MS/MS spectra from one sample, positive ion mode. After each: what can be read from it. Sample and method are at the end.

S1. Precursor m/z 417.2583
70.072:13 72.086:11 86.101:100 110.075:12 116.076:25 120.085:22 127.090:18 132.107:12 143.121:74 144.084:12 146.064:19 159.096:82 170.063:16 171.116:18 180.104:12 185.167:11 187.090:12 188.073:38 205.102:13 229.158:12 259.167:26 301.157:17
No annotation. Retention 3.9 min.

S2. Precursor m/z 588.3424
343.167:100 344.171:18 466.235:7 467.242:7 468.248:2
Tentative formulas, best first: C29H50NO11+ 0.10. Retention 4.4 min.

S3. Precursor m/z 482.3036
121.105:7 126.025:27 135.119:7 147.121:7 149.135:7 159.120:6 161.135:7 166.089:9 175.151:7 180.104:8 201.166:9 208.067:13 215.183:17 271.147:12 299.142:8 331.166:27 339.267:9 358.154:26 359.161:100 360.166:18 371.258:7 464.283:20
Unassigned. Retention 4.7 min.

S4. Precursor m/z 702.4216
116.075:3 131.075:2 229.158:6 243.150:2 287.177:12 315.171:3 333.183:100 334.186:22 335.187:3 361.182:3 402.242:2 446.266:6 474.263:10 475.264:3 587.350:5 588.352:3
Not annotated. Retention 6.0 min.

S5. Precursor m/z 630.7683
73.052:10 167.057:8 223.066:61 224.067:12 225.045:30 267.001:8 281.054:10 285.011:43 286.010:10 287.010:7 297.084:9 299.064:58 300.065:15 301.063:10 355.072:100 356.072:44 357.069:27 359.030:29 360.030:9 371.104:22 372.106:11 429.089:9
Reads as siloxane background ion. Retention 9.1 min.

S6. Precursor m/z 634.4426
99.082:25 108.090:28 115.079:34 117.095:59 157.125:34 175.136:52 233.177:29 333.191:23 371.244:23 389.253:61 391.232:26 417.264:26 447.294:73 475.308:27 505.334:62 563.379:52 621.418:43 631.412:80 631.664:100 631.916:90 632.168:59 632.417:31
No confident match or formula. Retention 9.9 min.

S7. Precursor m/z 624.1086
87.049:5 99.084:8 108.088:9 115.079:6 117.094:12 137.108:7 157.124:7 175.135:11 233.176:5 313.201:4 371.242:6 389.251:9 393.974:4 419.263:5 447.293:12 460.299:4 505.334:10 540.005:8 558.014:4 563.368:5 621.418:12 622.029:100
Unassigned. Retention 10.2 min.

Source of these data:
Species: Mus musculus
MS platform: impact
Study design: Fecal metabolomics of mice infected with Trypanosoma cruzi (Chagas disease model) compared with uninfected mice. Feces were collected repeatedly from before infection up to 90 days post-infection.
Run details: health: healthy; infection phase: post; time: day 90 post-infection; latitude and longitude as deposited: 32.84 N, 117.26 W; method: LC-MS C18 positive ESI, maXis Impact; material: feces; treatment: uninfected control; extract: 50% methanol
Tags: Chagas, fecal, Trypanosoma cruzi
